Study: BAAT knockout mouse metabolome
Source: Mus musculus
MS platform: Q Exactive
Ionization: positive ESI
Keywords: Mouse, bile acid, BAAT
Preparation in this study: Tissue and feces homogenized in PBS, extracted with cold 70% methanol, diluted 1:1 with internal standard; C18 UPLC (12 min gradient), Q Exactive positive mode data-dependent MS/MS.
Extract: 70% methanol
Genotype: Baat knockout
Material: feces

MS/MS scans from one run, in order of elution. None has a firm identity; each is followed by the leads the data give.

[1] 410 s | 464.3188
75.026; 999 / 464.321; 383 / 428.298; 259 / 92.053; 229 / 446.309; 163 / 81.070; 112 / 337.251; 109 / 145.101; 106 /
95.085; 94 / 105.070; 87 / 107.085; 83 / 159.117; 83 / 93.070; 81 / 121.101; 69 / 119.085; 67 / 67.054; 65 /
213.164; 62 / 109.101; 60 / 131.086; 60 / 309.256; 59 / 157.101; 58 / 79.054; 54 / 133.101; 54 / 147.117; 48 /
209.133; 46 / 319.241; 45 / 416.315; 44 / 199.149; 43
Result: Tentatively CSCCNC(=O)CCC(C)C1CCC2C3C(O)CC4CC(O)CCC4(C)C3CC(O)C12C (C27H47NO4S, [M+H-H2O]+). Class: Steroids and steroid derivatives. Estimated probability 0.59.
Possible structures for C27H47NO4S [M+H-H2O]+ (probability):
CSCCNC(=O)CCC(C)C1CCC2C3C(O)CC4CC(O)CCC4(C)C3CC(O)C12C: 0.59
CSCCNC(=O)CCC(C)C1CCC2C3C(O)C(O)C4CC(O)CCC4(C)C3CCC12C: 0.09
other: 0.32
Fragment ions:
67.054 = C5H7+
75.026 = C3H7S+
79.054 = C6H7+
81.070 = C6H9+
92.053 = C3H10NS+
93.070 = C7H9+
95.085 = C7H11+
105.070 = C8H9+
107.085 = C8H11+
109.101 = C8H13+
119.085 = C9H11+
131.086 = C10H11+
133.101 = C10H13+
145.101 = C11H13+
147.117 = C11H15+
157.101 = C12H13+
159.117 = C12H15+
199.149 = C15H19+
209.133 = C16H17+
213.164 = C16H21+
319.241 = C24H31+
337.251 = C24H33O+
416.315 = C26H42NO3+
428.298 = C27H42NOS+
446.309 = C27H44NO2S+
464.321 = C27H46NO3S+ precursor

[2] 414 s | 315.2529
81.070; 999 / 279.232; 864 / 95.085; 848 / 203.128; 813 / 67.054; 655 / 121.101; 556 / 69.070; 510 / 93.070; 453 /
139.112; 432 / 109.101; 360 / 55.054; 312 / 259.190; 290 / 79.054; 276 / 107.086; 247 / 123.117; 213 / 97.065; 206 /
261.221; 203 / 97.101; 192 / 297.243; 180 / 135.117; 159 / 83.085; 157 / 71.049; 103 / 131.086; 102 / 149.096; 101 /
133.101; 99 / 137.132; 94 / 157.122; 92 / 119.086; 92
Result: Tentatively the lipid FA 18:1;O2 (C18H34O4, [M+H]+). Estimated probability 0.55.
Fragment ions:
55.054 = C4H7+
67.054 = C5H7+
69.070 = C5H9+
71.049 = C4H7O+
79.054 = C6H7+
81.070 = C6H9+
83.085 = C6H11+
93.070 = C7H9+
95.085 = C7H11+
97.065 = C6H9O+
97.101 = C7H13+
107.086 = C8H11+
109.101 = C8H13+
119.086 = C9H11+
123.117 = C9H15+
131.086 = C10H11+
133.101 = C10H13+
135.117 = C10H15+
137.132 = C10H17+
139.112 = C9H15O+
149.096 = C10H13O+
157.122 = C9H17O2+
203.128 = C10H19O4+
259.190 = C14H27O4+
261.221 = C18H29O+
279.232 = C18H31O2+
297.243 = C18H33O3+

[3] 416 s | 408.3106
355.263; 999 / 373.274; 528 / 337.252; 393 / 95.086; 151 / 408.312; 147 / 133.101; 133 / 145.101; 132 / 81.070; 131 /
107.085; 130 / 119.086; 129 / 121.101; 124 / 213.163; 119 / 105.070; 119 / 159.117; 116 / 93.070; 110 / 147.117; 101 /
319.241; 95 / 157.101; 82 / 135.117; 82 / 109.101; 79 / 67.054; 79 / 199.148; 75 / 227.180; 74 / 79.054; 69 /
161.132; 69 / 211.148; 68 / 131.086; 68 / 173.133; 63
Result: [M+NH4]+ of C24H38O4; a weak lead is 7alpha-hydroxy-3-oxo-5beta-cholan-24-oate, CC(CCC(=O)O)C1CCC2C3C(O)CC4CC(=O)CCC4(C)C3CCC12C or something close to it. Class: Steroids and steroid derivatives. Estimated probability 0.66.
Possible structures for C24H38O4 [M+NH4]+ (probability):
Apocholic acid, CC(CCC(=O)O)C1CCC2=C3CCC4CC(O)CCC4(C)C3CC(O)C21C: 0.30
7alpha-hydroxy-3-oxo-5beta-cholan-24-oate, CC(CCC(=O)O)C1CCC2C3C(O)CC4CC(=O)CCC4(C)C3CCC12C: 0.12
other: 0.58
Fragment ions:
67.054 = C5H7+
79.054 = C6H7+
81.070 = C6H9+
93.070 = C7H9+
95.086 = C7H11+
105.070 = C8H9+
107.085 = C8H11+
109.101 = C8H13+
119.086 = C9H11+
131.086 = C10H11+
133.101 = C10H13+
135.117 = C10H15+
145.101 = C11H13+
147.117 = C11H15+
157.101 = C12H13+
159.117 = C12H15+
161.132 = C12H17+
173.133 = C13H17+
199.148 = C15H19+
211.148 = C16H19+
213.163 = C16H21+
319.241 = C24H31+
337.252 = C24H33O+
355.263 = C24H35O2+
373.274 = C24H37O3+
408.312 = C24H42NO4+ precursor

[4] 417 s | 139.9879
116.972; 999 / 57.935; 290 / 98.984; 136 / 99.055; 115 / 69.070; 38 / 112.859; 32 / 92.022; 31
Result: Reads as inorganic or metal-containing ion. This scan alone may not settle the call. Estimated probability 0.78.

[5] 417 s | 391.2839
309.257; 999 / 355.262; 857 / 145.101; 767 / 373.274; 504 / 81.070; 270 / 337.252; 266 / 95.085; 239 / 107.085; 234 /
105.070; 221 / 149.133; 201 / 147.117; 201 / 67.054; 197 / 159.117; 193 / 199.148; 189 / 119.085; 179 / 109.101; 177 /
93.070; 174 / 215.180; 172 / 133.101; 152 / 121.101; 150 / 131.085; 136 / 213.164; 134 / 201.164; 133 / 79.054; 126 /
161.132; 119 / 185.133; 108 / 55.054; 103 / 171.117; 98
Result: C24H39O4+; most likely C24H38O4 as [M+H]+. No structure assigned. Class: Steroids and steroid derivatives. Estimated probability 0.93.
Possible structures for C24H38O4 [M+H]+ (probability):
Apocholic acid, CC(CCC(=O)O)C1CCC2=C3CCC4CC(O)CCC4(C)C3CC(O)C21C: 0.30
CC(CCC(=O)O)C1CCC2C3CCC4CCCCC4(C)C3C(=O)C(O)C12C: 0.08
3beta-Hydroxy-11-oxo-5beta-cholan-24-oic Acid, CC(CCC(=O)O)C1CCC2C3CCC4CC(O)CCC4(C)C3C(=O)CC12C: 0.06
3a,7k-chenodeoxy-cholic-acid, CC(CCC(=O)O)C1CCC2C3C(=O)CC4CC(O)CCC4(C)C3CCC12C: 0.04
other: 0.52
Fragment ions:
55.054 = C4H7+
67.054 = C5H7+
79.054 = C6H7+
81.070 = C6H9+
93.070 = C7H9+
95.085 = C7H11+
105.070 = C8H9+
107.085 = C8H11+
109.101 = C8H13+
119.085 = C9H11+
131.085 = C10H11+
133.101 = C10H13+
145.101 = C11H13+
147.117 = C11H15+
149.133 = C11H17+
159.117 = C12H15+
161.132 = C12H17+
171.117 = C13H15+
185.133 = C14H17+
199.148 = C15H19+
201.164 = C15H21+
213.164 = C16H21+
215.180 = C16H23+
309.257 = C23H33+
337.252 = C24H33O+
355.262 = C24H35O2+
373.274 = C24H37O3+

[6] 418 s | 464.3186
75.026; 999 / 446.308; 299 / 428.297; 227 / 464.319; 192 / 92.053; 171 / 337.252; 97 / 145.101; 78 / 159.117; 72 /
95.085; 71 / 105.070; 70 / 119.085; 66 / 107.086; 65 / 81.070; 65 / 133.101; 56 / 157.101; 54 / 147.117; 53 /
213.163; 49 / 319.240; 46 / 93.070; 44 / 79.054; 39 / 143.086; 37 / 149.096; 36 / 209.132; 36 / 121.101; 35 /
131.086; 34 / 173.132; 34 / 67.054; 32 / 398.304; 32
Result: Tentatively CSCCNC(=O)CCC(C)C1CCC2C3C(O)CC4CC(O)CCC4(C)C3CC(O)C12C (C27H47NO4S, [M+H-H2O]+). Class: Steroids and steroid derivatives. Estimated probability 0.59.
Possible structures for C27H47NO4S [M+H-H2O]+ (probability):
CSCCNC(=O)CCC(C)C1CCC2C3C(O)CC4CC(O)CCC4(C)C3CC(O)C12C: 0.59
CSCCNC(=O)CCC(C)C1CCC2C3C(O)C(O)C4CC(O)CCC4(C)C3CCC12C: 0.09
other: 0.32
Fragment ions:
75.026 = C3H7S+
81.070 = C6H9+
92.053 = C3H10NS+
93.070 = C7H9+
95.085 = C7H11+
105.070 = C8H9+
107.086 = C8H11+
119.085 = C9H11+
133.101 = C10H13+
145.101 = C11H13+
147.117 = C11H15+
157.101 = C12H13+
159.117 = C12H15+
213.163 = C16H21+
337.252 = C24H33O+
428.297 = C27H42NOS+
446.308 = C27H44NO2S+
464.319 = C27H46NO3S+ precursor

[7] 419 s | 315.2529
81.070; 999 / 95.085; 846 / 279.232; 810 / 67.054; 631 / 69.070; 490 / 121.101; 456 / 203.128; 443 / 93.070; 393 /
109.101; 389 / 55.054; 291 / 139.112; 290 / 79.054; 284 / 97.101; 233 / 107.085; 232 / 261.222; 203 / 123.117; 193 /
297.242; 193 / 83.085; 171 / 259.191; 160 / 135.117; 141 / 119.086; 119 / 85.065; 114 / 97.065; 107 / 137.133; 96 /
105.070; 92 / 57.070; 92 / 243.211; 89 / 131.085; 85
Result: Tentatively the lipid FA 18:1;O2 (C18H34O4, [M+H]+). Estimated probability 0.55.
Fragment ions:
55.054 = C4H7+
57.070 = C4H9+
67.054 = C5H7+
69.070 = C5H9+
79.054 = C6H7+
81.070 = C6H9+
83.085 = C6H11+
85.065 = C5H9O+
93.070 = C7H9+
95.085 = C7H11+
97.065 = C6H9O+
97.101 = C7H13+
105.070 = C8H9+
107.085 = C8H11+
109.101 = C8H13+
119.086 = C9H11+
123.117 = C9H15+
131.085 = C10H11+
135.117 = C10H15+
137.133 = C10H17+
139.112 = C9H15O+
203.128 = C10H19O4+
243.211 = C18H27+
259.191 = C14H27O4+
261.222 = C18H29O+
279.232 = C18H31O2+
297.242 = C18H33O3+

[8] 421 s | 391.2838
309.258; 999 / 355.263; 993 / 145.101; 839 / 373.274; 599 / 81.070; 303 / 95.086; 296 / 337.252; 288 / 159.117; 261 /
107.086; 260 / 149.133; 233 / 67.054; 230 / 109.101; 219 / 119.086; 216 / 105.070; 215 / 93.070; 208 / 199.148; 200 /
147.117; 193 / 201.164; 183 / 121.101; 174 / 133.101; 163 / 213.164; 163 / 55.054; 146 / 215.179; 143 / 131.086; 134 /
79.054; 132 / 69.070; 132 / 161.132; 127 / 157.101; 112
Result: C24H39O4+; most likely C24H38O4 as [M+H]+. No structure assigned. Class: Steroids and steroid derivatives. Estimated probability 0.93.
Possible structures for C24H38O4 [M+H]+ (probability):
Apocholic acid, CC(CCC(=O)O)C1CCC2=C3CCC4CC(O)CCC4(C)C3CC(O)C21C: 0.30
CC(CCC(=O)O)C1CCC2C3CCC4CCCCC4(C)C3C(=O)C(O)C12C: 0.08
3beta-Hydroxy-11-oxo-5beta-cholan-24-oic Acid, CC(CCC(=O)O)C1CCC2C3CCC4CC(O)CCC4(C)C3C(=O)CC12C: 0.06
3a,7k-chenodeoxy-cholic-acid, CC(CCC(=O)O)C1CCC2C3C(=O)CC4CC(O)CCC4(C)C3CCC12C: 0.04
other: 0.52
Fragment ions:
55.054 = C4H7+
67.054 = C5H7+
69.070 = C5H9+
79.054 = C6H7+
81.070 = C6H9+
93.070 = C7H9+
95.086 = C7H11+
105.070 = C8H9+
107.086 = C8H11+
109.101 = C8H13+
119.086 = C9H11+
131.086 = C10H11+
133.101 = C10H13+
145.101 = C11H13+
147.117 = C11H15+
149.133 = C11H17+
157.101 = C12H13+
159.117 = C12H15+
161.132 = C12H17+
199.148 = C15H19+
201.164 = C15H21+
213.164 = C16H21+
215.179 = C16H23+
309.258 = C23H33+
337.252 = C24H33O+
355.263 = C24H35O2+
373.274 = C24H37O3+

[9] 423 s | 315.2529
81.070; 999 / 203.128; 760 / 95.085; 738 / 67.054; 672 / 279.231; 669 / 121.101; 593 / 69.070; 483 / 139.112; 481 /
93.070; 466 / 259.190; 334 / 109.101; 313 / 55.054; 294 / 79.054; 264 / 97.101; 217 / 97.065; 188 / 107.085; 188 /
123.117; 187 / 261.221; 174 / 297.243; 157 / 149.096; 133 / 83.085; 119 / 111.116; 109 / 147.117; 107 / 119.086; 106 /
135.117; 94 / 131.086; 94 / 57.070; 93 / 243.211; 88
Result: Tentatively the lipid FA 18:1;O2 (C18H34O4, [M+H]+). Estimated probability 0.55.
Fragment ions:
55.054 = C4H7+
57.070 = C4H9+
67.054 = C5H7+
69.070 = C5H9+
79.054 = C6H7+
81.070 = C6H9+
83.085 = C6H11+
93.070 = C7H9+
95.085 = C7H11+
97.065 = C6H9O+
97.101 = C7H13+
107.085 = C8H11+
109.101 = C8H13+
111.116 = C8H15+
119.086 = C9H11+
123.117 = C9H15+
131.086 = C10H11+
135.117 = C10H15+
139.112 = C9H15O+
147.117 = C11H15+
149.096 = C10H13O+
203.128 = C10H19O4+
243.211 = C18H27+
259.190 = C14H27O4+
261.221 = C18H29O+
279.231 = C18H31O2+
297.243 = C18H33O3+

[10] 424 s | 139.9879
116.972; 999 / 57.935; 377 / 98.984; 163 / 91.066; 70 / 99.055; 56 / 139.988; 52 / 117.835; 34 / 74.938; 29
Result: Reads as inorganic or metal-containing ion. Estimated probability 0.80.

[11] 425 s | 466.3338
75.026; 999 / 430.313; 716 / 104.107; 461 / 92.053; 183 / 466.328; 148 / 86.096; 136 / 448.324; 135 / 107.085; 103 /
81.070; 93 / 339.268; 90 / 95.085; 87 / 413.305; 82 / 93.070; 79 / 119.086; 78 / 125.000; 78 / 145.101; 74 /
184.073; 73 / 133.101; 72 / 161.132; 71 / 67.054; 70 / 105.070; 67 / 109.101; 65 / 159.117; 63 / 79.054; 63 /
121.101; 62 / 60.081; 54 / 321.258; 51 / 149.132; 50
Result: [M+H]+ of C27H47NO3S; a weak lead is CSCCNC(=O)CCC(C)C1CCC2C3CCC4CC(O)CCC4(C)C3CC(O)C12C or something close to it. Class: Steroids and steroid derivatives. Estimated probability 0.51.
Possible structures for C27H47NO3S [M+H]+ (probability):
CSCCNC(=O)CCC(C)C1CCC2C3CCC4CC(O)CCC4(C)C3CC(O)C12C: 0.41
CSCCNC(=O)CCC(C)C1CCC2C3C(O)CC4CC(O)CCC4(C)C3CCC12C: 0.10
CSCCNC(=O)CCC(C)C1CCC2C3CC(O)C4CC(O)CCC4(C)C3CCC12C (in silico): 0.03
other: 0.46
Fragment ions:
60.081 = C3H10N+
67.054 = C5H7+
75.026 = C3H7S+
79.054 = C6H7+
81.070 = C6H9+
86.096 = C5H12N+
92.053 = C3H10NS+
93.070 = C7H9+
95.085 = C7H11+
104.107 = C5H14NO+
105.070 = C8H9+
107.085 = C8H11+
109.101 = C8H13+
119.086 = C9H11+
133.101 = C10H13+
145.101 = C11H13+
149.132 = C11H17+
159.117 = C12H15+
161.132 = C12H17+
321.258 = C24H33+
339.268 = C24H35O+
430.313 = C27H44NOS+
448.324 = C27H46NO2S+

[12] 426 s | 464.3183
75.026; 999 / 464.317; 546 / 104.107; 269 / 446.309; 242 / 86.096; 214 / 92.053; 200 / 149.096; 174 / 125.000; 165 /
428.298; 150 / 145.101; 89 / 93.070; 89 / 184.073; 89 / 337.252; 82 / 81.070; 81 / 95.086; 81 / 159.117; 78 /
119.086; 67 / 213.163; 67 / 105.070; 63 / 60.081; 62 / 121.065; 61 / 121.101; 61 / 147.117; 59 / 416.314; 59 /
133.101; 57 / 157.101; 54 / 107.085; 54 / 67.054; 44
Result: Tentative composition C27H46NO3S+. This scan alone may not settle the call. Estimated probability 0.78.
Fragment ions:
60.081 = C3H10N+
67.054 = C5H7+
75.026 = C3H7S+
81.070 = C6H9+
86.096 = C5H12N+
92.053 = C3H10NS+
93.070 = C7H9+
95.086 = C7H11+
104.107 = C5H14NO+
105.070 = C8H9+
107.085 = C8H11+
119.086 = C9H11+
121.065 = C8H9O+
133.101 = C10H13+
145.101 = C11H13+
147.117 = C11H15+
149.096 = C10H13O+
157.101 = C12H13+
159.117 = C12H15+
213.163 = C16H21+
337.252 = C24H33O+
428.298 = C27H42NOS+
446.309 = C27H44NO2S+
464.317 = C27H46NO3S+ precursor

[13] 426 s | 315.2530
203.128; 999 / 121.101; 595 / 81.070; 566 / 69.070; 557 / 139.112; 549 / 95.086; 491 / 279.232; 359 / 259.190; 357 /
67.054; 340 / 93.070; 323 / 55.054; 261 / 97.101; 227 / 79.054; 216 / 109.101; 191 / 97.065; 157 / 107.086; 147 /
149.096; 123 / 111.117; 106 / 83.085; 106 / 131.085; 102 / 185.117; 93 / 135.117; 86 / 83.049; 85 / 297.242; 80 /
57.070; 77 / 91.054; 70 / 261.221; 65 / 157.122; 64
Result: [M+H]+ of C18H34O4, probably Dibutyl sebacate, CCCCOC(=O)CCCCCCCCC(=O)OCCCC. Class: Fatty Acyls. Estimated probability 0.88.
Possible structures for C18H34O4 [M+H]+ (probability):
Dibutyl sebacate, CCCCOC(=O)CCCCCCCCC(=O)OCCCC: 0.88
other: 0.12
Fragment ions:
55.054 = C4H7+
57.070 = C4H9+ (*CCCC)
67.054 = C5H7+
69.070 = C5H9+
79.054 = C6H7+
81.070 = C6H9+
83.049 = C5H7O+
83.085 = C6H11+
91.054 = C7H7+
93.070 = C7H9+
95.086 = C7H11+
97.065 = C6H9O+
97.101 = C7H13+
107.086 = C8H11+
109.101 = C8H13+
111.117 = C8H15+
131.085 = C10H11+
135.117 = C10H15+
139.112 = C9H15O+
149.096 = C10H13O+
157.122 = C9H17O2+ (*CCCCC(=O)OCCCC)
185.117 = C10H17O3+
203.128 = C10H19O4+
259.190 = C14H27O4+ (*OC(=O)CCCCCCCCC(=O)OCCCC)
261.221 = C18H29O+
279.232 = C18H31O2+
297.242 = C18H33O3+

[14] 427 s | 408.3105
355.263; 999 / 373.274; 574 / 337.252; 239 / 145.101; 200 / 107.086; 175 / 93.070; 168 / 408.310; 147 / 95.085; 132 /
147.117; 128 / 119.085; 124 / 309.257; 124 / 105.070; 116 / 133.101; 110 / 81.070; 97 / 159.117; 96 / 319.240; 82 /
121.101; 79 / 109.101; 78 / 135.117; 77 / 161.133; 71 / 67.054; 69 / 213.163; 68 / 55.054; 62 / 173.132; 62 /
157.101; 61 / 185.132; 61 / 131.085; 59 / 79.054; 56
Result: [M+NH4]+ of C24H38O4; a weak lead is 7alpha-hydroxy-3-oxo-5beta-cholan-24-oate, CC(CCC(=O)O)C1CCC2C3C(O)CC4CC(=O)CCC4(C)C3CCC12C or something close to it. Class: Steroids and steroid derivatives. Estimated probability 0.66.
Possible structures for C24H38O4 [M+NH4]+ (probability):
Apocholic acid, CC(CCC(=O)O)C1CCC2=C3CCC4CC(O)CCC4(C)C3CC(O)C21C: 0.30
7alpha-hydroxy-3-oxo-5beta-cholan-24-oate, CC(CCC(=O)O)C1CCC2C3C(O)CC4CC(=O)CCC4(C)C3CCC12C: 0.12
other: 0.58
Fragment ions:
55.054 = C4H7+
67.054 = C5H7+
79.054 = C6H7+
81.070 = C6H9+
93.070 = C7H9+
95.085 = C7H11+
105.070 = C8H9+
107.086 = C8H11+
109.101 = C8H13+
119.085 = C9H11+
131.085 = C10H11+
133.101 = C10H13+
135.117 = C10H15+
145.101 = C11H13+
147.117 = C11H15+
157.101 = C12H13+
159.117 = C12H15+
161.133 = C12H17+
173.132 = C13H17+
185.132 = C14H17+
213.163 = C16H21+
309.257 = C23H33+
337.252 = C24H33O+
355.263 = C24H35O2+
373.274 = C24H37O3+
408.310 = C24H42NO4+ precursor

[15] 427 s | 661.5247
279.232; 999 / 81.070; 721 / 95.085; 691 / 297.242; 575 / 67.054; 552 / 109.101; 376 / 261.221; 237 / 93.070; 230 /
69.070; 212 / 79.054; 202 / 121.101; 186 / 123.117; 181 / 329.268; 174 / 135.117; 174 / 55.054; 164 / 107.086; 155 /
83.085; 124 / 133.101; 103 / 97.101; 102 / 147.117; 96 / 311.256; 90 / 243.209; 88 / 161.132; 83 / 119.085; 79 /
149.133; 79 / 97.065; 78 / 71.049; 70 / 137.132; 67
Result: Tentative composition C37H73O9+. This ion alone may not settle the call. Estimated probability 0.87.
Fragment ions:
55.054 = C4H7+
67.054 = C5H7+
69.070 = C5H9+
71.049 = C4H7O+
79.054 = C6H7+
81.070 = C6H9+
83.085 = C6H11+
93.070 = C7H9+
95.085 = C7H11+
97.065 = C6H9O+
97.101 = C7H13+
107.086 = C8H11+
109.101 = C8H13+
119.085 = C9H11+
123.117 = C9H15+
133.101 = C10H13+
135.117 = C10H15+
137.132 = C10H17+
147.117 = C11H15+
149.133 = C11H17+
161.132 = C12H17+
261.221 = C18H29O+
279.232 = C18H31O2+
297.242 = C18H33O3+
329.268 = C19H37O4+

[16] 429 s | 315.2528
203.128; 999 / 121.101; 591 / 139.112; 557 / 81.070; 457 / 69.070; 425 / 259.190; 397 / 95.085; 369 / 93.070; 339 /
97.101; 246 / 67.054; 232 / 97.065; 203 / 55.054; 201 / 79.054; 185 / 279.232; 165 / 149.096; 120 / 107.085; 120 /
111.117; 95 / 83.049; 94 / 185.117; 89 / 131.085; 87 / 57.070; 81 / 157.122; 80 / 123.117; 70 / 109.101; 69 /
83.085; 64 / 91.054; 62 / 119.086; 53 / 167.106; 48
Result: [M+H]+ of C18H34O4, probably Dibutyl sebacate, CCCCOC(=O)CCCCCCCCC(=O)OCCCC. Class: Fatty Acyls. Estimated probability 0.86.
Possible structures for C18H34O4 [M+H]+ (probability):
Dibutyl sebacate, CCCCOC(=O)CCCCCCCCC(=O)OCCCC: 0.86
other: 0.14
Fragment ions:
55.054 = C4H7+
57.070 = C4H9+ (*CCCC)
67.054 = C5H7+
69.070 = C5H9+
79.054 = C6H7+
81.070 = C6H9+
83.049 = C5H7O+
83.085 = C6H11+
91.054 = C7H7+
93.070 = C7H9+
95.085 = C7H11+
97.065 = C6H9O+
97.101 = C7H13+
107.085 = C8H11+
109.101 = C8H13+
111.117 = C8H15+
119.086 = C9H11+
123.117 = C9H15+
131.085 = C10H11+
139.112 = C9H15O+
149.096 = C10H13O+
157.122 = C9H17O2+ (*CCCCC(=O)OCCCC)
167.106 = C10H15O2+
185.117 = C10H17O3+
203.128 = C10H19O4+
259.190 = C14H27O4+ (*OC(=O)CCCCCCCCC(=O)OCCCC)
279.232 = C18H31O2+

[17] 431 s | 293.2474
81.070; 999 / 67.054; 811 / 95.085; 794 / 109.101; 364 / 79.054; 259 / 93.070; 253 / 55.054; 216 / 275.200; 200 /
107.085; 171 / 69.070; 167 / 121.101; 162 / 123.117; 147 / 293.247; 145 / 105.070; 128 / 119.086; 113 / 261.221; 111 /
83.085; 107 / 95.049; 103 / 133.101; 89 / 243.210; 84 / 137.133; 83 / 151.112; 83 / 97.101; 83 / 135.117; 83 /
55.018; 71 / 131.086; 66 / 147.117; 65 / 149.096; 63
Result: Tentatively the lipid FA 18:3 methyl ester (C19H32O2, [M+H]+). Estimated probability 0.58.
Fragment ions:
55.018 = C3H3O+
55.054 = C4H7+
67.054 = C5H7+
69.070 = C5H9+
79.054 = C6H7+
81.070 = C6H9+
83.085 = C6H11+
93.070 = C7H9+
95.049 = C6H7O+
95.085 = C7H11+
97.101 = C7H13+
105.070 = C8H9+
107.085 = C8H11+
109.101 = C8H13+
119.086 = C9H11+
123.117 = C9H15+
131.086 = C10H11+
133.101 = C10H13+
135.117 = C10H15+
137.133 = C10H17+
147.117 = C11H15+
149.096 = C10H13O+
151.112 = C10H15O+
243.210 = C18H27+
261.221 = C18H29O+
293.247 = C19H33O2+ precursor

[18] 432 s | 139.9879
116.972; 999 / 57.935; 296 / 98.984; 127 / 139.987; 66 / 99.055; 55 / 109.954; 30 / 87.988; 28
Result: Reads as inorganic or metal-containing ion. This scan alone may not settle the call. Estimated probability 0.78.

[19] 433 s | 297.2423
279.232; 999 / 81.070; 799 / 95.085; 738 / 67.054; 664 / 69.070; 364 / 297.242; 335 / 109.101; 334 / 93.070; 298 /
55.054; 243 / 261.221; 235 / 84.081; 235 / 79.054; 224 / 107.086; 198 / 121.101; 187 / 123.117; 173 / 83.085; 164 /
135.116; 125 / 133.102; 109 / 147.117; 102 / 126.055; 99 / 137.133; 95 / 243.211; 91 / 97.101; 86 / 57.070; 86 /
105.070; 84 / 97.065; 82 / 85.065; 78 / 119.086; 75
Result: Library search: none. No formula scored well. Precursor loses H2O to 279.232, 2 H2O to 261.221. Low-mass fragments fit 137.133 C10H17+, 135.116 C10H15+, 123.117 C9H15+, 109.101 C8H13+, 107.086 C8H11+, 97.101 C7H13+, 97.065 C6H9O+, 95.085 C7H11+, 93.070 C7H9+, 85.065 C5H9O+, 84.081 C5H10N+, 83.085 C6H11+, 81.070 C6H9+, 79.054 C6H7+, 69.070 C5H9+, 67.054 C5H7+, 57.070 C4H9+, 55.054 C4H7+. Often a marker: 84.081 (lysine or pipecolate immonium); isomers are possible.
